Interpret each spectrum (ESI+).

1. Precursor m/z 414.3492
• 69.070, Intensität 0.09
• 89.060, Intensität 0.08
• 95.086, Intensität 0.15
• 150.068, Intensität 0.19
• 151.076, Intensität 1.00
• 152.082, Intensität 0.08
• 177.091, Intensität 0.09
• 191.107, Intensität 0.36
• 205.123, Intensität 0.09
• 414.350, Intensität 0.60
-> Fragments with one fitting formula: 151.076 C9H11O2+, 95.086 C7H11+, 89.060 C4H9O2+, 69.070 C5H9+. Candidate ion formulas, none certain: C24H49NO2P+ 0.09. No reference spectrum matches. RT 8.5 min.

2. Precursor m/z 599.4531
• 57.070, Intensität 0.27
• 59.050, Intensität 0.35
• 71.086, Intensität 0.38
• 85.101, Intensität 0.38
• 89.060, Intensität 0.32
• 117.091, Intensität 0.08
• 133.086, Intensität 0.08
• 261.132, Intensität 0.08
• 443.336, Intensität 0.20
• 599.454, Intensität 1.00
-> Fragments with one fitting formula: 133.086 C6H13O3+, 117.091 C6H13O2+, 89.060 C4H9O2+, 85.101 C6H13+, 71.086 C5H11+, 59.050 C3H7O+, 57.070 C4H9+. Candidate ion formulas, none certain: C34H63O8+ 0.39. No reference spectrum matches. RT 8.5 min.

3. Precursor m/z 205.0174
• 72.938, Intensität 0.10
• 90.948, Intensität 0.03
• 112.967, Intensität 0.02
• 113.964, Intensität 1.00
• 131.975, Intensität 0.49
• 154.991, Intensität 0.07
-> Likely inorganic or metal-containing ion. Estimated probability 0.80. RT 8.6 min.

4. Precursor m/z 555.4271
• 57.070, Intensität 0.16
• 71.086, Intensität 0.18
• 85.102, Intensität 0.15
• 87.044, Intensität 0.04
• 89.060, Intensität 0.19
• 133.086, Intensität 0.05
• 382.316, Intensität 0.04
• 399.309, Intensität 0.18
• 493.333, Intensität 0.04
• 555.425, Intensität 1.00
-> Fragments with one fitting formula: 133.086 C6H13O3+, 89.060 C4H9O2+, 87.044 C4H7O2+, 85.102 C6H13+, 71.086 C5H11+, 57.070 C4H9+. No formula scored well. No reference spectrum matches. RT 8.6 min.

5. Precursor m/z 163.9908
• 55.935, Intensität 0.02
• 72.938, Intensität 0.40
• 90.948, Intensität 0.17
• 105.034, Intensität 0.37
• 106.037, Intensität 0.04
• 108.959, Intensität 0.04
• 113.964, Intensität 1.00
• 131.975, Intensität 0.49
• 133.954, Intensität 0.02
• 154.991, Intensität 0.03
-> Likely inorganic or metal-containing ion. Estimated probability 0.80. RT 8.6 min.

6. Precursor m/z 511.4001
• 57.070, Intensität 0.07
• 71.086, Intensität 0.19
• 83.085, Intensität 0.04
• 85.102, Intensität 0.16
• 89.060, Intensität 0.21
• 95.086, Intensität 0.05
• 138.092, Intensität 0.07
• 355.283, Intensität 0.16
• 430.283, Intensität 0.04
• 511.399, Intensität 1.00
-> Fragments with one fitting formula: 138.092 C8H12NO+, 95.086 C7H11+, 89.060 C4H9O2+, 85.102 C6H13+, 83.085 C6H11+, 71.086 C5H11+, 57.070 C4H9+. No formula scored well. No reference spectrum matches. RT 8.6 min.

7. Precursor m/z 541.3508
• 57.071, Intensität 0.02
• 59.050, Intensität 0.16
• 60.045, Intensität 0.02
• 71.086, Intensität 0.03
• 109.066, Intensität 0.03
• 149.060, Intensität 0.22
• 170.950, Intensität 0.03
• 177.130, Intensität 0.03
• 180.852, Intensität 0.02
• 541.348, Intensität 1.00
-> Fragments with one fitting formula: 71.086 C5H11+, 60.045 C2H6NO+, 59.050 C3H7O+, 57.071 C4H9+. No formula scored well. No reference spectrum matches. RT 8.6 min.

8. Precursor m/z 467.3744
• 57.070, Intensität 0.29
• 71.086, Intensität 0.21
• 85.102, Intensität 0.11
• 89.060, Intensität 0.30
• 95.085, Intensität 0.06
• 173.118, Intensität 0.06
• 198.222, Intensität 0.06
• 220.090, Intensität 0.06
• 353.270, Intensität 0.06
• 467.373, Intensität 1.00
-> Fragments with one fitting formula: 173.118 C9H17O3+, 95.085 C7H11+, 89.060 C4H9O2+, 85.102 C6H13+, 71.086 C5H11+, 57.070 C4H9+. Candidate ion formulas, none certain: C28H51O5+ 0.44. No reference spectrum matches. RT 8.7 min.

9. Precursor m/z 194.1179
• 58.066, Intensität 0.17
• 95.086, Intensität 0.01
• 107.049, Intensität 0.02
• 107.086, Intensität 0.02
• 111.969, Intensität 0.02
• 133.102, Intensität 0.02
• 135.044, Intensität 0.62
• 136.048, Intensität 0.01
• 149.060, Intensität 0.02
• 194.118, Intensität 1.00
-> Tentatively (4-carboxyphenyl)methyl-trimethylazanium, C[N+](C)(C)Cc1ccc(C(=O)O)cc1 or a related isomer (C11H16NO2, [M]+). Estimated probability 0.52. RT 8.7 min.
Structure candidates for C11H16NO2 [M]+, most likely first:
- (4-carboxyphenyl)methyl-trimethylazanium, C[N+](C)(C)Cc1ccc(C(=O)O)cc1, p=0.48
- (3-carboxyphenyl)methyl-trimethylazanium, C[N+](C)(C)Cc1cccc(C(=O)O)c1, p=0.06
- none of these, p=0.46
Assigned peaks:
- 194.118 precursor
- 135.044 C8H7O2+ (loss of C3H9N)
- 58.066 C3H8N+

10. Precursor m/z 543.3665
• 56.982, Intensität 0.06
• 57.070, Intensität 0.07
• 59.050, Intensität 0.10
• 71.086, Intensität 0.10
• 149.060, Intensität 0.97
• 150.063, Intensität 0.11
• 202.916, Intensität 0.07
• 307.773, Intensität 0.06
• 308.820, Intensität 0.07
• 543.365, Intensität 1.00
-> Ion formula probably C31H52NaO6+. Another ion of the same compound would help confirm this. Estimated probability 0.74. RT 8.8 min.
Assigned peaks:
- 543.365 precursor
- 149.060 C9H9O2+
- 71.086 C5H11+
- 59.050 C3H7O+
- 57.070 C4H9+

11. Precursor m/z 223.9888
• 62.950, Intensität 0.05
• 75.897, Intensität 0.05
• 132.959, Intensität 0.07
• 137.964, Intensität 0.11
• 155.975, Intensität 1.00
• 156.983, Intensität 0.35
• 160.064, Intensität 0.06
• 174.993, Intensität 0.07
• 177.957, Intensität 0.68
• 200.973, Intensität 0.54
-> Likely inorganic or metal-containing ion. Estimated probability 0.80. RT 8.9 min.

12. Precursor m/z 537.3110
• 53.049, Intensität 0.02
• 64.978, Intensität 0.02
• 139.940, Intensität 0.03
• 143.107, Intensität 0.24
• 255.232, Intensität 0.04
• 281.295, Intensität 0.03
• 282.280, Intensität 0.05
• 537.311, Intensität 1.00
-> Ion formula probably C31H47NaO4P+. Another ion of the same compound would help confirm this. RT 8.9 min.

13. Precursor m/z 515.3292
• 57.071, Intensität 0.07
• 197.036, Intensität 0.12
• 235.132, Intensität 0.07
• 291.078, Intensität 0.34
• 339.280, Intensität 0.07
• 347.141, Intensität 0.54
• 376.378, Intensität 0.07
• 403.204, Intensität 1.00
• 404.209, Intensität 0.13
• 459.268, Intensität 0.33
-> Likely formula C31H47O4P ([M+H]+, ion C31H48O4P+). Estimated probability 0.82. RT 8.9 min.
Assigned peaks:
- 459.268 C27H40O4P+ (loss of C4H8)
- 403.204 C23H32O4P+
- 347.141 C19H24O4P+
- 291.078 C15H16O4P+
- 197.036 C9H10O3P+
- 57.071 C4H9+

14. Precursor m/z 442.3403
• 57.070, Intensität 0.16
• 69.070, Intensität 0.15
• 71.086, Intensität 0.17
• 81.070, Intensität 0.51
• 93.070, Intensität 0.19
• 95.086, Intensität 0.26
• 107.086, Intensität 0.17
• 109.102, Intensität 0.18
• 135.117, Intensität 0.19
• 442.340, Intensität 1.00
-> Fragments with one fitting formula: 135.117 C10H15+, 109.102 C8H13+, 107.086 C8H11+, 95.086 C7H11+, 93.070 C7H9+, 81.070 C6H9+, 71.086 C5H11+, 69.070 C5H9+, 57.070 C4H9+. No formula scored well. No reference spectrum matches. RT 9.0 min.

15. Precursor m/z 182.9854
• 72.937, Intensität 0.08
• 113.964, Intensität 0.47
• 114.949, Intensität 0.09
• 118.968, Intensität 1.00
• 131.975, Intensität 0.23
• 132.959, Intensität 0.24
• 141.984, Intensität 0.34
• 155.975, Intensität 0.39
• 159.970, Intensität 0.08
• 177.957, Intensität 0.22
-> Likely inorganic or metal-containing ion. Estimated probability 0.80. RT 9.0 min.

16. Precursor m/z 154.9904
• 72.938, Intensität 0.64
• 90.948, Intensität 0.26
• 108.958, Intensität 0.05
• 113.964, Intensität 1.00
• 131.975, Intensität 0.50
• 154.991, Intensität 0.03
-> Likely inorganic or metal-containing ion. Estimated probability 0.80. RT 9.0 min.

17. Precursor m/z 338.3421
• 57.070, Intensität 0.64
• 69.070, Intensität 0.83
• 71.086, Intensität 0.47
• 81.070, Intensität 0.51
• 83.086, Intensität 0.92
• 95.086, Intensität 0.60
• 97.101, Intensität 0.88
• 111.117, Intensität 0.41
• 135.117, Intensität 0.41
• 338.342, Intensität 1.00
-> Likely formula C22H43NO ([M+H]+, ion C22H44NO+). Likely class: Fatty Acyls. Estimated probability 0.95. RT 9.1 min.
Assigned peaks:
- 338.342 precursor
- 135.117 C10H15+
- 111.117 C8H15+
- 97.101 C7H13+
- 95.086 C7H11+
- 83.086 C6H11+
- 81.070 C6H9+
- 71.086 C5H11+
- 69.070 C5H9+
- 57.070 C4H9+

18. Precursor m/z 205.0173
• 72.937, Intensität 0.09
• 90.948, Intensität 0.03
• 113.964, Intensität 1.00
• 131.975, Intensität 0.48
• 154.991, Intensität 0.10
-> Likely inorganic or metal-containing ion. Estimated probability 0.80. RT 9.1 min.

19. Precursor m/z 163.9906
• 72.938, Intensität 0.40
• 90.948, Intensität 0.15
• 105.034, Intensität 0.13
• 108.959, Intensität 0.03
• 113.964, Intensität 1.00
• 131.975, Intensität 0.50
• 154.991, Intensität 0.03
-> Likely inorganic or metal-containing ion. Estimated probability 0.80. RT 9.1 min.

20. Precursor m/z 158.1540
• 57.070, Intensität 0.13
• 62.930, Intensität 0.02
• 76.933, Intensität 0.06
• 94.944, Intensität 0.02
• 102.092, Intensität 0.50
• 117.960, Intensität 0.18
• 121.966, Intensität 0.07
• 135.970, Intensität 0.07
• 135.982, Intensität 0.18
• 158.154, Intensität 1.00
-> Likely formula C9H19NO ([M+H]+, ion C9H20NO+). Estimated probability 0.88. RT 9.3 min.
Structure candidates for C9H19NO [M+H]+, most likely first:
- N-(2-methylpropyl)pentanamide, CCCCC(=O)NCC(C)C, p=0.07
- N,N-dibutylformamide, CCCCN(C=O)CCCC, p=0.05
- none of these, p=0.88
Assigned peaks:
- 158.154 precursor
- 102.092 C5H12NO+ (loss of C4H8)
- 57.070 C4H9+

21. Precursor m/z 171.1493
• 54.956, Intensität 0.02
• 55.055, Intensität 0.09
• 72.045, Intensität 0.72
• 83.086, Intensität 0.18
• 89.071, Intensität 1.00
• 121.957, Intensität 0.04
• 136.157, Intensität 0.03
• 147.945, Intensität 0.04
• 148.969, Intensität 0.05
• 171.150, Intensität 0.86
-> Likely formula C9H18N2O ([M+H]+, ion C9H19N2O+). Estimated probability 0.89. RT 9.4 min.
Structure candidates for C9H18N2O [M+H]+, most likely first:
- 3-Cyclohexyl-1,1-dimethylurea, CN(C)C(=O)NC1CCCCC1, p=0.28
- none of these, p=0.72
Assigned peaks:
- 171.150 precursor
- 89.071 C3H9N2O+ (loss of C6H10)
- 83.086 C6H11+ (loss of C3H8N2O)
- 72.045 C3H6NO+ (loss of C6H13N)
- 55.055 C4H7+

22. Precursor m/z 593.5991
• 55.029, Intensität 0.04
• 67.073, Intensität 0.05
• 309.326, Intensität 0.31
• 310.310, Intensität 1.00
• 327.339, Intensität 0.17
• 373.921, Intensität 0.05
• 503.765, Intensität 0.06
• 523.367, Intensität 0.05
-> Tentatively CCCCCCCCCCCCCCCCCC(=O)NCCNC(=O)CCCCCCCCCCCCCCCCC or a related isomer (C38H76N2O2, [M+H]+). Likely class: Fatty Acyls. Estimated probability 0.55. RT 9.5 min.
Structure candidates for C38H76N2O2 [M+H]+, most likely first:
- CCCCCCCCCCCCCCCCCC(=O)NCCNC(=O)CCCCCCCCCCCCCCCCC, p=0.55
- none of these, p=0.45
Assigned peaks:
- 327.339 C20H43N2O+
- 310.310 C20H40NO+
- 309.326 C20H41N2+

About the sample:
Species: Homo sapiens
Acquired on: Q Exactive
Preparation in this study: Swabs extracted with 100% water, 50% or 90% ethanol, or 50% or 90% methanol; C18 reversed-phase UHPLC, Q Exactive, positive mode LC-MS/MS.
Extract: 50% ethanol
Swab type: S2
Method: C18 RP-UHPLC Q Exactive positive
Material: feces
Title: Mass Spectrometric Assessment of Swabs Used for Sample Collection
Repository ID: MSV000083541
